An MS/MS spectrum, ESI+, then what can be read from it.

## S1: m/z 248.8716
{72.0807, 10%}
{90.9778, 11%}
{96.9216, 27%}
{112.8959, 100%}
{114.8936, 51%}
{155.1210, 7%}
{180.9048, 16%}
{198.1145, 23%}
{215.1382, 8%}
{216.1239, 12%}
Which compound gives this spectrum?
No annotation. Retention 14 s.

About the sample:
Sample origin: Homo sapiens
MS platform: maXis
Time: time point 6
Material: saliva
Method: Vials
Extract: methanol
Data set: SEED - Saliva Metabolomics
Accession: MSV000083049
